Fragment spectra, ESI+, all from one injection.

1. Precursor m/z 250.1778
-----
- 250.1783 (100.0) = precursor
- 209.1546 (8.9) = C13H21O2+ loss of H4NNa
- 192.1513 (5.3) = C13H20O+•
- 191.1433 (6.0) = C13H19O+ loss of H6NNaO
- 114.0915 (17.4) = C6H12NO+
- 97.0646 (5.7) = C6H9O+
- 95.0859 (6.6) = C7H11+
- 94.0779 (5.1)
- 81.0701 (8.8) = C6H9+
- 59.0371 (18.5)
-----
[M+Na]+ of C13H25NO2; a weak lead is 13-aminotridec-8-enoic acid, NCCCCC=CCCCCCCC(=O)O or something close to it. This ion alone may not settle the call. tR 12.0 min.

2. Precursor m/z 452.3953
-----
- 452.3901 (9.2) = precursor
- 239.1740 (2.7)
- 239.1491 (100.0) = C10H23O6+
- 195.1230 (5.3) = C8H19O5+
- 177.1125 (7.4)
- 151.0967 (5.3) = C6H15O4+
- 133.0860 (51.0)
- 89.0598 (69.4)
- 74.0969 (2.2)
-----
Likely CCCCCCCCCCCCCCOCCOCCOCCOCCOCCO or a close isomer (C24H50O6, [M+NH4]+). tR 11.4 min.
Possible structures for C24H50O6 [M+NH4]+ (probability): CCCCCCCCCCCCCCOCCOCCOCCOCCOCCO, p=0.75; other, p=0.25

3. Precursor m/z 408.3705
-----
- 408.3643 (8.3) = precursor
- 206.8571 (3.3)
- 195.1230 (100.0) = C8H19O5+
- 177.1127 (6.3)
- 151.0971 (5.6) = C6H15O4+
- 134.0890 (3.9)
- 133.0862 (28.2)
- 107.0706 (3.9)
- 90.0630 (3.9)
- 89.0598 (55.7)
-----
[M+NH4]+ of C22H46O5; a weak lead is 2-[2-[2-(2-tetradecoxyethoxy)ethoxy]ethoxy]ethanol, CCCCCCCCCCCCCCOCCOCCOCCOCCO or something close to it. tR 11.4 min.
Possible structures for C22H46O5 [M+NH4]+ (probability): 2-[2-[2-(2-tetradecoxyethoxy)ethoxy]ethoxy]ethanol, CCCCCCCCCCCCCCOCCOCCOCCOCCO, p=0.63; other, p=0.37

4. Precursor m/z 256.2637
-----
- 256.2638 (100.0) = precursor
- 167.0856 (11.4)
- 116.1070 (1.3) = C6H14NO+
- 102.0913 (6.2) = C5H12NO+
- 88.0759 (10.4) = C4H10NO+
- 74.0603 (2.4) = C3H8NO+
- 71.0860 (1.7) = C5H11+
- 69.0702 (1.0) = C5H9+
- 57.0704 (3.7) = C4H9+
- 55.0548 (0.9) = C4H7+
-----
Composition C16H34NO+; not identified further. tR 11.8 min.

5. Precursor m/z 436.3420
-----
- 278.2088 (4.4)
- 195.1244 (2.3)
- 167.0340 (13.6) = C8H7O4+
- 152.8197 (2.3)
- 149.0235 (100.0) = C8H5O3+
- 94.0262 (3.6)
- 81.0188 (5.4) = CH5O4+
- 80.0017 (2.1)
- 71.0860 (17.2) = C5H11+
- 57.0704 (9.0) = C4H9+
-----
C26H46NO4+; most likely C26H42O4 as [M+NH4]+. No structure assigned. tR 12.4 min.
Possible structures for C26H42O4 [M+NH4]+ (probability): Dinonyl phthalate, CCCCCCCCCOC(=O)c1ccccc1C(=O)OCCCCCCCCC, p=0.11; Octyl decyl phthalate, CCCCCCCCCCOC(=O)c1ccccc1C(=O)OCCCCCCCC, p=0.05; 1-O-heptyl 2-O-undecyl benzene-1,2-dicarboxylate, CCCCCCCCCCCOC(=O)c1ccccc1C(=O)OCCCCCCC, p=0.04; bis(2-ethylheptyl) benzene-1,2-dicarboxylate, CCCCCC(CC)COC(=O)c1ccccc1C(=O)OCC(CC)CCCCC, p=0.03; other, p=0.77

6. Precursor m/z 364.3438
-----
- 196.1268 (6.8)
- 195.1227 (19.3)
- 151.0967 (100.0) = C6H15O4+
- 145.8200 (4.7)
- 133.0859 (15.3)
- 89.0599 (66.9)
- 74.0968 (63.8)
- 70.9609 (3.9)
- 51.0685 (3.5)
- 50.0370 (3.7)
-----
Ion formula probably C20H46NO4+. tR 11.4 min.

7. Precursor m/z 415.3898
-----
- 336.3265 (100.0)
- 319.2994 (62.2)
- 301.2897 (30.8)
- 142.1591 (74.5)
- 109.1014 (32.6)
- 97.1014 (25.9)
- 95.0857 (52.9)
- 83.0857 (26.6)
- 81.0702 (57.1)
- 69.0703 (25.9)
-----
Tentative formulas, best first: C24H51N2O3+ (100% of fragment height). If right, neutral C24H50N2O3, [M+H]+. Assuming C24H51N2O3+: fragments: 336.3265 C22H42NO+, 319.2994 C22H39O+, 301.2897 C22H37+, 142.1591 C9H20N+, 109.1014 C8H13+, 97.1014 C7H13+, 95.0857 C7H11+, 83.0857 C6H11+, 81.0702 C6H9+, 69.0703 C5H9+. tR 11.7 min.

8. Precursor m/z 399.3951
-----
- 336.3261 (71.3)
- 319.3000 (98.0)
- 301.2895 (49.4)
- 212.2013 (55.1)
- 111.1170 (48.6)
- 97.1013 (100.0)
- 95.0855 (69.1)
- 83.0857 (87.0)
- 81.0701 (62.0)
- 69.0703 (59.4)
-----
Tentative formulas, best first: C24H51N2O2+ (88% of fragment height). If right, neutral C24H50N2O2, [M+H]+. Assuming C24H51N2O2+: peaks explained: 336.3261 C22H42NO+, 212.2013 C13H26NO+, 111.1170 C8H15+, 97.1013 C7H13+, 95.0855 C7H11+, 83.0857 C6H11+, 81.0701 C6H9+, 69.0703 C5H9+. tR 12.0 min.

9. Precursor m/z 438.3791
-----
- 239.1740 (2.3)
- 239.1493 (80.8) = C10H23O6+
- 195.1228 (4.3) = C8H19O5+
- 177.1126 (7.9)
- 151.0969 (5.8) = C6H15O4+
- 133.0860 (75.5)
- 89.0599 (100.0)
-----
C23H52NO6+; most likely C23H48O6 as [M+NH4]+. No structure assigned. Likely class: Organooxygen compounds. tR 11.6 min.
Possible structures for C23H48O6 [M+NH4]+ (probability): 2-[2-[2-[2-(2-tridecoxyethoxy)ethoxy]ethoxy]ethoxy]ethanol, CCCCCCCCCCCCCOCCOCCOCCOCCOCCO, p=0.20; CCCCCCCCCCCC(C)OCCOCCOCCOCCOCCO (in silico), p=0.11; other, p=0.69

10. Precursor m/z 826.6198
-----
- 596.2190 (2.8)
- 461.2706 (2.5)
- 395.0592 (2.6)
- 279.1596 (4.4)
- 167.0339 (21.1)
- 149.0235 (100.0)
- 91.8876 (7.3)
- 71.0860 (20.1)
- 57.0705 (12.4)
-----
By mass alone: 71.0860 C5H11+, 57.0705 C4H9+. tR 12.5 min.

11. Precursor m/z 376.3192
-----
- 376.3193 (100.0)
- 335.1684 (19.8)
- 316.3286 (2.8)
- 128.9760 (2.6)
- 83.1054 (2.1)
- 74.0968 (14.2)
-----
Composition C22H43NNaO2+; not identified further. This ion alone may not settle the call. tR 11.9 min.

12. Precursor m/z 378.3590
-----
- 309.3842 (2.7)
- 196.1263 (5.2)
- 195.1231 (8.8)
- 151.0966 (100.0) = C6H15O4+
- 150.9612 (2.4)
- 136.1683 (2.6)
- 133.0863 (14.6)
- 107.0704 (3.0)
- 90.0632 (3.4)
- 89.0598 (51.5)
-----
Ion formula probably C21H48NO4+. tR 11.7 min.
Possible structures for C21H44O4 [M+NH4]+ (probability): 2-[2-(2-pentadecoxyethoxy)ethoxy]ethanol, CCCCCCCCCCCCCCCOCCOCCOCCO, p=0.47; other, p=0.53

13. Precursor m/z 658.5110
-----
- 593.1127 (3.7)
- 469.1992 (3.2)
- 459.2784 (6.3)
- 192.1874 (2.8)
- 182.8085 (3.0)
- 177.1130 (14.8) = C8H17O4+
- 133.0860 (61.1) = C6H13O3+
- 91.8898 (6.0)
- 89.0598 (100.0) = C4H9O2+
- 87.0442 (6.0) = C4H7O2+
-----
C33H72NO11+; most likely C33H68O11 as [M+NH4]+. No structure assigned. Likely class: Organooxygen compounds. tR 11.6 min.
Possible structures for C33H68O11 [M+NH4]+ (probability): C13-Alcohol-10-ethoxylate, CCCCCCCCCCCCCOCCOCCOCCOCCOCCOCCOCCOCCOCCOCCO, p=0.23; CCCCCCCCCCCC(C)OCCOCCOCCOCCOCCOCCOCCOCCOCCOCCO, p=0.20; CC(C)CCCCCCCCCCOCCOCCOCCOCCOCCOCCOCCOCCOCCOCCO, p=0.05; other, p=0.52

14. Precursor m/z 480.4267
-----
- 480.4254 (3.7) = precursor
- 239.1742 (2.2)
- 239.1492 (100.0) = C10H23O6+
- 239.1238 (2.6)
- 226.1061 (2.2)
- 195.1233 (3.7)
- 177.1129 (9.0)
- 151.0971 (4.4) = C6H15O4+
- 133.0860 (58.3)
- 89.0599 (67.7)
-----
[M+NH4]+ of C26H54O6; a weak lead is 2-[2-[2-[2-(2-hexadecoxyethoxy)ethoxy]ethoxy]ethoxy]ethanol, CCCCCCCCCCCCCCCCOCCOCCOCCOCCOCCO or something close to it. tR 11.8 min.
Possible structures for C26H54O6 [M+NH4]+ (probability): 2-[2-[2-[2-(2-hexadecoxyethoxy)ethoxy]ethoxy]ethoxy]ethanol, CCCCCCCCCCCCCCCCOCCOCCOCCOCCOCCO, p=0.55; CCCCCCCCCCCCCCC(C)OCCOCCOCCOCCOCCO (in silico), p=0.04; other, p=0.41

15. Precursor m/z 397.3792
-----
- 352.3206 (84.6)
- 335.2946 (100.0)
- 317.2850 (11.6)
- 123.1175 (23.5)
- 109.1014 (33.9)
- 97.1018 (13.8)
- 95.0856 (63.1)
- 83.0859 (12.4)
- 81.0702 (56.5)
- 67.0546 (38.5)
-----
Precursor loses C2H7N to 352.3206. By mass alone: 123.1175 C9H15+, 109.1014 C8H13+, 97.1018 C7H13+, 95.0856 C7H11+, 83.0859 C6H11+, 81.0702 C6H9+, 67.0546 C5H7+. Tentative formulas, best first: C24H49N2O2+ (83% of fragment height). tR 11.7 min.

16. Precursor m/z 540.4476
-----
- 540.4460 (5.1) = precursor
- 327.2017 (52.5) = C14H31O8+
- 296.1584 (3.3)
- 177.1122 (19.4)
- 134.0898 (4.2)
- 133.0860 (90.7)
- 89.0598 (100.0)
- 83.8945 (3.0)
-----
[M+NH4]+ of C28H58O8; a weak lead is CCCCCCCCCCCCCCOCCOCCOCCOCCOCCOCCOCCO or something close to it. tR 11.4 min.
Possible structures for C28H58O8 [M+NH4]+ (probability): CCCCCCCCCCCCCCOCCOCCOCCOCCOCCOCCOCCO, p=0.61; other, p=0.39

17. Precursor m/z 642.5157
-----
- 415.2552 (5.3) = C18H39O10+
- 177.1123 (19.2) = C8H17O4+
- 133.0860 (68.5) = C6H13O3+
- 89.0598 (100.0) = C4H9O2+
-----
C33H72NO10+; most likely C33H68O10 as [M+NH4]+. No structure assigned. tR 11.6 min.
Possible structures for C33H68O10 [M+NH4]+ (probability): CCCCCCCCCCCCCCCOCCOCCOCCOCCOCCOCCOCCOCCOCCO, p=0.46; CCCCCCCCCCCCCC(C)OCCOCCOCCOCCOCCOCCOCCOCCOCCO (in silico), p=0.03; other, p=0.51

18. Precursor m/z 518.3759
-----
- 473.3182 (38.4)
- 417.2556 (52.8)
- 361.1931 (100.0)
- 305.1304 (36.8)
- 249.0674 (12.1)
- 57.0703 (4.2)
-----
Precursor loses C2H7N to 473.3182. Tentative formulas, best first: C31H53NO3P+ (91% of fragment height). tR 12.5 min.

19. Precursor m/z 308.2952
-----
- 308.2957 (46.9) = precursor
- 291.2683 (75.1) = C20H35O+ loss of NH3
- 273.2574 (42.8) = C20H33+ loss of H2O + NH3
- 109.1012 (66.2) = C8H13+
- 97.1012 (50.5) = C7H13+
- 95.0856 (100.0) = C7H11+
- 83.0856 (53.5) = C6H11+
- 81.0701 (98.6) = C6H9+
- 69.0703 (59.1) = C5H9+
- 67.0547 (31.5) = C5H7+
-----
A weak lead: FA 20:2 amide, C20H37NO, [M+H]+. tR 12.0 min.

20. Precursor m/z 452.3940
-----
- 345.9207 (3.1)
- 239.1492 (90.9) = C10H23O6+
- 195.1232 (7.5) = C8H19O5+
- 177.1122 (8.5)
- 151.0965 (7.5) = C6H15O4+
- 149.0237 (6.4)
- 133.0861 (68.3)
- 91.8901 (3.5)
- 89.0599 (100.0)
- 57.0704 (2.9)
-----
Likely CCCCCCCCCCCCCCOCCOCCOCCOCCOCCO or a close isomer (C24H50O6, [M+NH4]+). tR 11.8 min.
Possible structures for C24H50O6 [M+NH4]+ (probability): CCCCCCCCCCCCCCOCCOCCOCCOCCOCCO, p=0.74; other, p=0.26

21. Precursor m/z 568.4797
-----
- 456.2350 (8.4)
- 329.8181 (8.2)
- 327.2025 (57.6) = C14H31O8+
- 322.1601 (7.4)
- 295.3484 (7.3)
- 284.8865 (8.3)
- 177.1124 (21.9)
- 133.0861 (88.7)
- 91.8862 (9.7)
- 89.0599 (100.0)
-----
C30H66NO8+; most likely C30H62O8 as [M+NH4]+. No structure assigned. tR 11.8 min.
Possible structures for C30H62O8 [M+NH4]+ (probability): CCCCCCCCCCCCCCCCOCCOCCOCCOCCOCCOCCOCCO, p=0.43; CCCCCCCCC(CCCCCC)COCCOCCOCCOCCOCCOCCOCCO, p=0.04; other, p=0.53

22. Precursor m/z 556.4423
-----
- 371.2275 (16.7) = C16H35O9+
- 283.1757 (2.1)
- 177.1122 (13.1) = C8H17O4+
- 133.0860 (56.8) = C6H13O3+
- 89.0598 (100.0) = C4H9O2+
- 87.0442 (4.6) = C4H7O2+
-----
Likely Octaethylene glycol monododecyl ether, CCCCCCCCCCCCOCCOCCOCCOCCOCCOCCOCCOCCO or a close isomer (C28H58O9, [M+NH4]+). tR 11.4 min.
Possible structures for C28H58O9 [M+NH4]+ (probability): Octaethylene glycol monododecyl ether, CCCCCCCCCCCCOCCOCCOCCOCCOCCOCCOCCOCCO, p=0.74; other, p=0.26

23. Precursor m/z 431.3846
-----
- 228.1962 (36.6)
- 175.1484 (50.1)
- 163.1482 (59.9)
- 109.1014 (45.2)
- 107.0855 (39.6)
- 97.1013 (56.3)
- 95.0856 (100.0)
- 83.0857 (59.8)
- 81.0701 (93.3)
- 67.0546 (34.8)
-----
Tentative formulas, best first: C24H51N2O4+ (100% of fragment height). Assuming C24H51N2O4+: main product ions: 228.1962 C13H26NO2+, 175.1484 C13H19+, 163.1482 C12H19+, 109.1014 C8H13+, 107.0855 C8H11+, 97.1013 C7H13+, 95.0856 C7H11+, 83.0857 C6H11+, 81.0701 C6H9+, 67.0546 C5H7+. tR 12.1 min.

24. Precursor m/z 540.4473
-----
- 327.2014 (35.0) = C14H31O8+
- 239.1498 (2.6)
- 223.8224 (2.5)
- 221.1376 (2.2)
- 193.9081 (2.8)
- 177.1126 (13.6)
- 133.0860 (74.0)
- 126.9645 (2.1)
- 89.0598 (100.0)
- 87.0444 (4.1) = C4H7O2+
-----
[M+NH4]+ of C28H58O8; a weak lead is CCCCCCCCCCCCCCOCCOCCOCCOCCOCCOCCOCCO or something close to it. Likely class: Organooxygen compounds. tR 11.8 min.
Possible structures for C28H58O8 [M+NH4]+ (probability): CCCCCCCCCCCCCCOCCOCCOCCOCCOCCOCCOCCO, p=0.61; other, p=0.39

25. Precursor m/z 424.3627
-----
- 239.1491 (83.7) = C10H23O6+
- 195.1228 (5.2) = C8H19O5+
- 177.1128 (9.0)
- 151.0966 (4.4) = C6H15O4+
- 149.0233 (2.9)
- 133.0860 (72.0)
- 91.8912 (2.5)
- 89.0598 (100.0)
- 87.0440 (2.5)
- 57.0703 (3.0)
-----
Likely Laureth-5, CCCCCCCCCCCCOCCOCCOCCOCCOCCO or a close isomer (C22H46O6, [M+NH4]+). tR 11.4 min.
Possible structures for C22H46O6 [M+NH4]+ (probability): Laureth-5, CCCCCCCCCCCCOCCOCCOCCOCCOCCO, p=0.49; CCCCCCCCCCC(C)OCCOCCOCCOCCOCCO, p=0.17; CCCCCCCCCC(CC)OCCOCCOCCOCCOCCO, p=0.09; CCCCCCCC(CCCC)OCCOCCOCCOCCOCCO, p=0.04; other, p=0.21

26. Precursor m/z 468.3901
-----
- 283.1757 (59.6) = C12H27O7+
- 239.1505 (3.4)
- 195.1230 (4.1) = C8H19O5+
- 177.1124 (18.3)
- 133.0860 (55.6)
- 89.0599 (100.0)
-----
C24H54NO7+; most likely C24H50O7 as [M+NH4]+. No structure assigned. tR 11.4 min.
Possible structures for C24H50O7 [M+NH4]+ (probability): Hexaethylene glycol monododecyl ether, CCCCCCCCCCCCOCCOCCOCCOCCOCCOCCO, p=0.38; CCCCCCCCCCC(C)OCCOCCOCCOCCOCCOCCO (in silico), p=0.05; other, p=0.57

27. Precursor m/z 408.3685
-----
- 408.3630 (4.4)
- 206.8282 (2.4)
- 195.1229 (100.0) = C8H19O5+
- 177.1122 (6.0)
- 151.0962 (3.8)
- 133.0861 (41.9)
- 107.0703 (5.5) = C4H11O3+
- 89.0599 (76.5)
- 57.0704 (3.2)
-----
[M+NH4]+ of C22H46O5; a weak lead is 2-[2-[2-(2-tetradecoxyethoxy)ethoxy]ethoxy]ethanol, CCCCCCCCCCCCCCOCCOCCOCCOCCO or something close to it. Likely class: Organooxygen compounds. tR 11.9 min.
Possible structures for C22H46O5 [M+NH4]+ (probability): 2-[2-[2-(2-tetradecoxyethoxy)ethoxy]ethoxy]ethanol, CCCCCCCCCCCCCCOCCOCCOCCOCCO, p=0.64; other, p=0.36

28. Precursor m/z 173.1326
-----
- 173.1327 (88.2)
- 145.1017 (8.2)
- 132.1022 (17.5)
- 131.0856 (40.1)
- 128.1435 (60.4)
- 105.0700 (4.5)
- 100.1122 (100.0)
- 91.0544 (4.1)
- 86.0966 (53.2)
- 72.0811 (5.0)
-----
Precursor loses C3H6 to 131.0856. By mass alone: 145.1017 C11H13+, 131.0856 C10H11+. tR 12.1 min.

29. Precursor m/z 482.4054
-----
- 283.1755 (50.2) = C12H27O7+
- 239.1493 (3.0)
- 195.1227 (3.1)
- 177.1121 (12.2)
- 133.0860 (58.6)
- 89.0598 (100.0)
-----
C25H56NO7+; most likely C25H52O7 as [M+NH4]+. No structure assigned. tR 11.6 min.
Possible structures for C25H52O7 [M+NH4]+ (probability): CCCCCCCCCCCCCOCCOCCOCCOCCOCCOCCO, p=0.27; CCCCCCCCCCCC(C)OCCOCCOCCOCCOCCOCCO (in silico), p=0.08; other, p=0.65

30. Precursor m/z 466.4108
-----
- 466.4068 (5.0) = precursor
- 239.1492 (100.0) = C10H23O6+
- 195.1236 (2.9)
- 177.1126 (7.6)
- 151.0967 (4.7) = C6H15O4+
- 133.0861 (56.2)
- 89.0599 (66.7)
-----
C25H56NO6+; most likely C25H52O6 as [M+NH4]+. No structure assigned. tR 11.6 min.
Possible structures for C25H52O6 [M+NH4]+ (probability): CCCCCCCCCCCCCCCOCCOCCOCCOCCOCCO, p=0.29; CCCCCCCCCCCCCC(C)OCCOCCOCCOCCOCCO (in silico), p=0.06; other, p=0.65

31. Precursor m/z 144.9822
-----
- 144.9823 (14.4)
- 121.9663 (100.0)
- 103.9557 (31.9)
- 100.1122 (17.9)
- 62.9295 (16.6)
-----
Likely inorganic or metal-containing ion. tR 12.0 min.

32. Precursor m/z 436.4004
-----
- 436.4003 (5.5) = precursor
- 195.1230 (100.0) = C8H19O5+
- 177.1119 (5.8)
- 151.0966 (3.1)
- 133.0860 (25.4)
- 107.0703 (3.3)
- 89.0598 (42.1)
-----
[M+NH4]+ of C24H50O5; a weak lead is 2-[2-[2-(2-hexadecoxyethoxy)ethoxy]ethoxy]ethanol, CCCCCCCCCCCCCCCCOCCOCCOCCOCCO or something close to it. tR 11.9 min.
Possible structures for C24H50O5 [M+NH4]+ (probability): 2-[2-[2-(2-hexadecoxyethoxy)ethoxy]ethoxy]ethanol, CCCCCCCCCCCCCCCCOCCOCCOCCOCCO, p=0.52; other, p=0.48

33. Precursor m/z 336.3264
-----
- 336.3268 (48.1) = precursor
- 319.2997 (91.0) = C22H39O+ loss of NH3
- 109.1013 (59.7) = C8H13+
- 97.1013 (53.0) = C7H13+
- 95.0856 (100.0) = C7H11+
- 83.0857 (72.4) = C6H11+
- 81.0701 (82.2) = C6H9+
- 69.0703 (75.4) = C5H9+
- 67.0547 (47.0) = C5H7+
- 57.0704 (38.2) = C4H9+
-----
A weak lead: FA 22:2 amide, C22H41NO, [M+H]+. tR 12.3 min.

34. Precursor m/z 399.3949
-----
- 336.3265 (100.0) = C22H42NO+ loss of C2H9NO
- 319.2997 (84.9)
- 301.2895 (41.9)
- 123.1170 (22.1) = C9H15+
- 109.1013 (33.1) = C8H13+
- 97.1014 (24.7) = C7H13+
- 95.0857 (47.1) = C7H11+
- 83.0858 (20.9) = C6H11+
- 81.0700 (46.9) = C6H9+
- 69.0703 (22.3) = C5H9+
-----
Ion formula probably C24H51N2O2+. A better scan would help confirm this. tR 11.6 min.

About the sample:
Sample origin: Bacteroides thetaiotaomicron
Mass spectrometer: Q Exactive
Preparation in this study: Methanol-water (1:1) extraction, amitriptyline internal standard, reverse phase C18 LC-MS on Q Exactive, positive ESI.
Time: 6 h
Method: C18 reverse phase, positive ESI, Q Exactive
Treatment: reference chemical mix
Extract: methanol-water (1:1)
Dose: 10 uL
Medium: diluted BHI
Material: culture supernatant
Setting: anaerobic
Strain: VPI-5482
Title: Bacteroides thetaiotaomicron
Tags: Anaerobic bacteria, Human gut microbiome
